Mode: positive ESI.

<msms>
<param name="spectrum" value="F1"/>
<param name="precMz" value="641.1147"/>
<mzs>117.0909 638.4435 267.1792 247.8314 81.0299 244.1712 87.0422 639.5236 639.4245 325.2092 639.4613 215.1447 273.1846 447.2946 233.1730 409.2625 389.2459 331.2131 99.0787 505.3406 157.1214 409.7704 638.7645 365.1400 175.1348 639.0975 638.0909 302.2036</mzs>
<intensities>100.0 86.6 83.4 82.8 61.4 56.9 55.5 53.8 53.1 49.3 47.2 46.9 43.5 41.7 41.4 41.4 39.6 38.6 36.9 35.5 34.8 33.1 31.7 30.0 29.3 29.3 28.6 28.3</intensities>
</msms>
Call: Best ion formula, uncertain: C30H25O16+. A better scan would help confirm this. Much of the strong signal is not assigned to this ion. It comes off at 584 s.

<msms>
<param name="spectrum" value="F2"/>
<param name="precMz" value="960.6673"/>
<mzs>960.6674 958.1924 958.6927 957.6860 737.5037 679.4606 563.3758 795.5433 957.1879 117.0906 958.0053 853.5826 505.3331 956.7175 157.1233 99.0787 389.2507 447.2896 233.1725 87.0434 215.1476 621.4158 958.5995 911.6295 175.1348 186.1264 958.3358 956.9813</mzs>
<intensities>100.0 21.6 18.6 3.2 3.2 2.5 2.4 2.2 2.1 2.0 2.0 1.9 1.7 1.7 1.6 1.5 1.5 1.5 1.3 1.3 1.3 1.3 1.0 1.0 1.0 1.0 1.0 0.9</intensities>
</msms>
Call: Fragments with one fitting formula: 117.0906 C6H13O2+, 87.0434 C4H7O2+. No formula scored well. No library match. It comes off at 585 s.

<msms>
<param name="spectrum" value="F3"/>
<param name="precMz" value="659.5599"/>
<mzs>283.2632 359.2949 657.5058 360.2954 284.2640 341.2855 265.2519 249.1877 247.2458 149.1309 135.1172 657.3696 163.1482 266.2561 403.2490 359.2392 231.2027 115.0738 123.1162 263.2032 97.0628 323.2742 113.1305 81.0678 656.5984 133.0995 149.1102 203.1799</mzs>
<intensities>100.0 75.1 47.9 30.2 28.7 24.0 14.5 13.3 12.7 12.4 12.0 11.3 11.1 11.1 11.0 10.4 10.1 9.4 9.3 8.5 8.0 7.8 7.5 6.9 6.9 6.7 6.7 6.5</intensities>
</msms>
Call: Best ion formula, uncertain: C42H75O5+. It comes off at 585 s.

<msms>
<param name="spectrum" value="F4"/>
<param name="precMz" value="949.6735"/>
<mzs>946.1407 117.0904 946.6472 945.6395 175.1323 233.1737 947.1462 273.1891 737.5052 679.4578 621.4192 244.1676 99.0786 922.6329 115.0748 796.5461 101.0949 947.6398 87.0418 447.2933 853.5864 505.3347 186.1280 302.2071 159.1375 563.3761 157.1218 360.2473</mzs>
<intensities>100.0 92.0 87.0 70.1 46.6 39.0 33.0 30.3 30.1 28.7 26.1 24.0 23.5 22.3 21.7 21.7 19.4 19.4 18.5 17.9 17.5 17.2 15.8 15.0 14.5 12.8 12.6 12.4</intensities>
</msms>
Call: Fragments with one fitting formula: 159.1375 C9H19O2+, 157.1218 C9H17O2+, 117.0904 C6H13O2+, 115.0748 C6H11O2+. No formula scored well. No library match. It comes off at 586 s.

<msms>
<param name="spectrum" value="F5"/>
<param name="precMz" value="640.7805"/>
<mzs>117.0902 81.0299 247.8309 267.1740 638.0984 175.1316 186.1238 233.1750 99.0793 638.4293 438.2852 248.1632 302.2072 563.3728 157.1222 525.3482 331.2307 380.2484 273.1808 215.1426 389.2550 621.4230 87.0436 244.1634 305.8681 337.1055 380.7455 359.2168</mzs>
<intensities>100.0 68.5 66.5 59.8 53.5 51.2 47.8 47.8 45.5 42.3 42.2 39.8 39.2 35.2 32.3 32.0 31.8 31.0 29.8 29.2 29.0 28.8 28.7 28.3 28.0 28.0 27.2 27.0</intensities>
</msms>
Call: Fragments with one fitting formula: 157.1222 C9H17O2+, 117.0902 C6H13O2+, 87.0436 C4H7O2+. No formula scored well. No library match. It comes off at 586 s.

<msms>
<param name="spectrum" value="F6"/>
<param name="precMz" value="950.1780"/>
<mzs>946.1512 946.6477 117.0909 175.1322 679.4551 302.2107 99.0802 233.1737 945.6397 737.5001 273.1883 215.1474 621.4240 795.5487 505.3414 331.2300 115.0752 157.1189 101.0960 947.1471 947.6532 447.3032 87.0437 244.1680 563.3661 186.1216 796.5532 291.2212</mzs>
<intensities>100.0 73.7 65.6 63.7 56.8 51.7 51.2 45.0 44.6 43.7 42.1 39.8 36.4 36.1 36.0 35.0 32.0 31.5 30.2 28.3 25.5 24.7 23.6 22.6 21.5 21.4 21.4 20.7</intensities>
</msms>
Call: Fragments with one fitting formula: 117.0909 C6H13O2+, 115.0752 C6H11O2+, 101.0960 C6H13O+, 99.0802 C6H11O+, 87.0437 C4H7O2+. No formula scored well. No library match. It comes off at 586 s.

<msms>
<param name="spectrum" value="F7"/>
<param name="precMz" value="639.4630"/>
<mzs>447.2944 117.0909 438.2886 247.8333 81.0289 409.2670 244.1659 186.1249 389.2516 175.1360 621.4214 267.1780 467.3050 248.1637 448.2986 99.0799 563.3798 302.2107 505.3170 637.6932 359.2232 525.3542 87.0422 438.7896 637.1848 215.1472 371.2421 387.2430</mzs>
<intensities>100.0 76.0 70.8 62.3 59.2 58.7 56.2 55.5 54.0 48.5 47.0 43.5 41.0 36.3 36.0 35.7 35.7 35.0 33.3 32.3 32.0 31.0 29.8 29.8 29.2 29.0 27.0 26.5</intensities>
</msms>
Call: Fragments with one fitting formula: 117.0909 C6H13O2+, 99.0799 C6H11O+. No formula scored well. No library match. It comes off at 588 s.

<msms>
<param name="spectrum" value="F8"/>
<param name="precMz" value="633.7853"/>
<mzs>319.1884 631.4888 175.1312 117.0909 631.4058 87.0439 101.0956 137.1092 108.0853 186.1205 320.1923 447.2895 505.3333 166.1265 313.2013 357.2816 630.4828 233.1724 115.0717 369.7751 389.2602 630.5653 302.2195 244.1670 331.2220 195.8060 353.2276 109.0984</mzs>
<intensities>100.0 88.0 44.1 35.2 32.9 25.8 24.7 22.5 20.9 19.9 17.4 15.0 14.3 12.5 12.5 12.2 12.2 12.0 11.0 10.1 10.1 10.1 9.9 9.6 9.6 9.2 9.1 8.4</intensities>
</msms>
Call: Fragments with one fitting formula: 117.0909 C6H13O2+, 101.0956 C6H13O+, 87.0439 C4H7O2+. No formula scored well. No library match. It comes off at 588 s.

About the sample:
Sample origin: Homo sapiens
Mass spectrometer: maXis
Preparation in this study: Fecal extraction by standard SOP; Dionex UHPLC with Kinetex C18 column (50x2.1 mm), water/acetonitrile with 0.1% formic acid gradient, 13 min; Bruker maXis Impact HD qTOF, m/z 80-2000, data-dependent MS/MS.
Material: feces
Project: Danone fermentation study
Tags: fecal, fermentation, fermented foods
